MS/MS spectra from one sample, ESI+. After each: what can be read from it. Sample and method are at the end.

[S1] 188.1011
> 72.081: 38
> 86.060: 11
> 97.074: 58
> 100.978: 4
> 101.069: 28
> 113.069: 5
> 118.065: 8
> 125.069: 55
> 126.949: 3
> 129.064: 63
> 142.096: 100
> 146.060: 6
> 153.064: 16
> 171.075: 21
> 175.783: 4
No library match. No confident formula. Precursor loses NH3 to 171.075, H2O + NH3 to 153.064, CH2O2 to 142.096. Fragments with one fitting formula: 86.060 C4H8NO+, 72.081 C4H10N+. Retention time: 447 s. CE 50.

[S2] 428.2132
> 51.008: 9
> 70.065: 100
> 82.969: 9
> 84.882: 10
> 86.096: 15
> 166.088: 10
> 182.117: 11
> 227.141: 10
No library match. No confident formula. Fragments with one fitting formula: 86.096 C5H12N+, 70.065 C4H8N+. Retention time: 446 s. CE 50.

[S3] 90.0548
> 44.049: 100 C2H6N+ (loss of CH2O2)
> 90.055: 5 precursor
Tentatively Alanine, CC(N)C(=O)O (C3H7NO2, [M+H]+). Likely class: Carboxylic acids and derivatives. (p = 0.51). Retention time: 447 s. CE 50.
Candidates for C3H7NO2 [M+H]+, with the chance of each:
  Alanine, CC(N)C(=O)O: 0.51
  Sarcosine, CNCC(=O)O: 0.13
  something else: 0.36

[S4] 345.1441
> 55.054: 11 C4H7+
> 70.029: 4
> 70.065: 12 C4H8N+
> 71.068: 7
> 72.081: 79 C4H10N+
> 84.044: 5 C4H6NO+
> 86.096: 26 C5H12N+
> 91.054: 47 C7H7+
> 92.057: 25
> 102.055: 5 C4H8NO2+
> 110.071: 4
> 118.086: 5 C5H12NO2+
> 119.049: 21 C8H7O+
> 120.053: 18
> 136.076: 100 C8H10NO+
> 137.079: 74
> 158.097: 4 C11H12N+
> 171.995: 3
> 187.109: 5
> 201.124: 7
Tentatively Tyr-Tyr, NC(Cc1ccc(O)cc1)C(=O)NC(Cc1ccc(O)cc1)C(=O)O or a related isomer (C18H20N2O5, [M+H]+). Likely class: Carboxylic acids and derivatives. (p = 0.70). Retention time: 446 s. CE 50.
Candidates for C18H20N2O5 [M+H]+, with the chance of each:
  Tyr-Tyr, NC(Cc1ccc(O)cc1)C(=O)NC(Cc1ccc(O)cc1)C(=O)O: 0.35
  something else: 0.65

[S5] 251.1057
> 56.049: 41 C3H6N+
> 57.033: 3
> 61.011: 11 C2H5S+
> 74.060: 76 C3H8NO+
> 82.052: 12
> 83.060: 6 C4H7N2+
> 84.045: 4 C4H6NO+
> 86.096: 18 C5H12N+
> 93.045: 4
> 95.060: 5 C5H7N2+
> 102.055: 2
> 104.053: 21 C4H10NS+
> 110.071: 100
> 123.055: 2
> 133.032: 10 C5H9O2S+
> 150.058: 16 C5H12NO2S+
> 157.096: 4 C7H13N2O2+ (loss of C2H6O2S)
> 166.061: 10
> 178.134: 19
> 190.052: 3
> 223.155: 9
> 234.123: 3
[M+H]+ of C9H18N2O4S; probably Thr-Met, CSCCC(NC(=O)C(N)C(C)O)C(=O)O or a near isomer. Likely class: Carboxylic acids and derivatives. (p = 0.75). Retention time: 447 s. CE 50.
Candidates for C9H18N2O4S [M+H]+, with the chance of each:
  Thr-Met, CSCCC(NC(=O)C(N)C(C)O)C(=O)O: 0.75
  something else: 0.25

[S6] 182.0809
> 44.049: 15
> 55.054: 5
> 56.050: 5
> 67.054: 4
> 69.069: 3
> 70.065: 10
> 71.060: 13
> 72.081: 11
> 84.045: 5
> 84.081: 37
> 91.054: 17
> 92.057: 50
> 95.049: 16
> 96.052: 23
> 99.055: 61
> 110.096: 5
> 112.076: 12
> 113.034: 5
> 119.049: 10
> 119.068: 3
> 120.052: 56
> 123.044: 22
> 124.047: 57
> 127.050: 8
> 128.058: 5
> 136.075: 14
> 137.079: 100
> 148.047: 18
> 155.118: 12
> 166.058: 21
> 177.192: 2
Ion formula C9H12NO3+; adduct and structure open. Possibly formed in the source. Some main peaks are unassigned, so the spectrum may be mixed. Retention time: 446 s. CE 50.

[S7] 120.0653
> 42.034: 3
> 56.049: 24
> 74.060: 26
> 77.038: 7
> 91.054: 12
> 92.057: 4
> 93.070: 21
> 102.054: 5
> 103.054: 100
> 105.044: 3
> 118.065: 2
Ion formula C4H10NO3+; adduct and structure open. The spectrum may be mixed. Retention time: 447 s. CE 50.

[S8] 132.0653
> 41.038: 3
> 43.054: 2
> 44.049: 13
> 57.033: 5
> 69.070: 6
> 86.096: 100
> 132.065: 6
Ion formula C5H10NO3+; adduct and structure open. Some main peaks are unassigned, so the spectrum may be mixed. The spectrum may be mixed. Retention time: 446 s. CE 50.

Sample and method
Source: Escherichia coli
Mass spectrometer: Thermo Orbitrap Exploris 240
Run details: time: 0 h; strain: clinical isolate; treatment: untreated growth control; material: culture supernatant
Dataset: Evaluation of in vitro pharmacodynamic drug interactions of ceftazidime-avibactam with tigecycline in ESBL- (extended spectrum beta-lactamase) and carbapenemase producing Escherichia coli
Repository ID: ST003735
